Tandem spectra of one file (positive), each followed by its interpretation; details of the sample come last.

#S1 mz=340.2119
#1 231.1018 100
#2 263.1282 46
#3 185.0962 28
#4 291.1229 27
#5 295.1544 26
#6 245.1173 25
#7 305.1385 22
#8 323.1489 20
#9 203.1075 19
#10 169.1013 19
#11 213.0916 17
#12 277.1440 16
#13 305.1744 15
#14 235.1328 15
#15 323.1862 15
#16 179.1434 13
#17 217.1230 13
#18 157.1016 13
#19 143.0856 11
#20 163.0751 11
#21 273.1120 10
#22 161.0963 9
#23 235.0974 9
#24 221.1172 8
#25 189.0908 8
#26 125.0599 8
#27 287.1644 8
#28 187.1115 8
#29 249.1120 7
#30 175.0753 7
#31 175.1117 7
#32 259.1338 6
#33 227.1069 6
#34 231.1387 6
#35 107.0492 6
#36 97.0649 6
Likely formula C18H26O5 ([M+NH4]+, ion C18H30NO5+). (p = 0.84). Retention 449 s.
Peak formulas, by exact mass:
97.0649 = C6H9O+
107.0492 = C7H7O+
125.0599 = C7H9O2+
143.0856 = C11H11+
157.1016 = C12H13+
161.0963 = C11H13O+
163.0751 = C10H11O2+
169.1013 = C13H13+
175.0753 = C11H11O2+
175.1117 = C12H15O+
179.1434 = C12H19O+
185.0962 = C13H13O+
187.1115 = C13H15O+
221.1172 = C13H17O3+
227.1069 = C15H15O2+
231.1387 = C15H19O2+
235.1328 = C14H19O3+
245.1173 = C15H17O3+ loss of C3H13NO2
259.1338 = C16H19O3+ loss of C2H11NO2
263.1282 = C15H19O4+ loss of C3H11NO
277.1440 = C16H21O4+ loss of C2H9NO
287.1644 = C18H23O3+ loss of 2 H2O + NH3
295.1544 = C16H23O5+ loss of C2H7N
305.1744 = C18H25O4+ loss of H2O + NH3
323.1862 = C18H27O5+ loss of NH3

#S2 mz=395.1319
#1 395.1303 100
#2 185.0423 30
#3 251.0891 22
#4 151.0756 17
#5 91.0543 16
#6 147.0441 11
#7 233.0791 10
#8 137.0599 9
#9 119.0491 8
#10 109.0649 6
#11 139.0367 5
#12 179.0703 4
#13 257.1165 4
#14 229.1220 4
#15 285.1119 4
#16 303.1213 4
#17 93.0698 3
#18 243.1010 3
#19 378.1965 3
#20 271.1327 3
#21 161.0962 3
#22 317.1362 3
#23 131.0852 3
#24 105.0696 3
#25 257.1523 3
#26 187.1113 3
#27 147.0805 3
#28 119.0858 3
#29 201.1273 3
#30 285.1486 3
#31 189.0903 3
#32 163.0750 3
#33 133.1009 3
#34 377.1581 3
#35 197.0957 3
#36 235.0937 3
Tentative composition C17H24NaO9+. (p = 0.83). Retention 447 s.
Peak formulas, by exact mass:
91.0543 = C7H7+
93.0698 = C7H9+
105.0696 = C8H9+
109.0649 = C7H9O+
119.0491 = C8H7O+
119.0858 = C9H11+
131.0852 = C10H11+
133.1009 = C10H13+
137.0599 = C8H9O2+
139.0367 = C5H8NaO3+
147.0441 = C9H7O2+
147.0805 = C10H11O+
151.0756 = C9H11O2+
161.0962 = C11H13O+
163.0750 = C10H11O2+
179.0703 = C10H11O3+
185.0423 = C6H10NaO5+
187.1113 = C13H15O+
189.0903 = C12H13O2+
197.0957 = C14H13O+
201.1273 = C14H17O+
229.1220 = C15H17O2+
233.0791 = C11H14NaO4+
235.0937 = C11H16NaO4+
243.1010 = C15H15O3+
251.0891 = C11H16NaO5+
257.1165 = C16H17O3+
303.1213 = C15H20NaO5+ loss of C2H4O4
317.1362 = C16H22NaO5+ loss of CH2O4
395.1303 = precursor

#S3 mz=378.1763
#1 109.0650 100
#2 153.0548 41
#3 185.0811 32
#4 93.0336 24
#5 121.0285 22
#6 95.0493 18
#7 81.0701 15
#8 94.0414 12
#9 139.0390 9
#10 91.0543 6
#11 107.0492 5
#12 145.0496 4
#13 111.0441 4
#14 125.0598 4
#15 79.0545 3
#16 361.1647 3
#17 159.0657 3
Likely formula C16H24O9 ([M+NH4]+, ion C16H28NO9+). (p = 0.87). Retention 460 s.
Peak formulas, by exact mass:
81.0701 = C6H9+
91.0543 = C7H7+
93.0336 = C6H5O+
94.0414 = C6H6O+•
95.0493 = C6H7O+
107.0492 = C7H7O+
109.0650 = C7H9O+
111.0441 = C6H7O2+
121.0285 = C7H5O2+
139.0390 = C7H7O3+
145.0496 = C6H9O4+
153.0548 = C8H9O3+
185.0811 = C9H13O4+

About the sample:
Source given for the study: Ocean Environmental Samples
Acquired on: Q Exactive
Study design: Environmental ocean samples collected (EcoHAB, MBARI) were profiled by untargeted LC-MS on a Q Exactive. Domoic acid and related toxin standards, blanks and QC runs were included. No experimental comparison is designed.
Sample metadata: method: Q Exactive
Data set: 220420 EcoHABMBARI0421 EnvMetabOrbi
Accession: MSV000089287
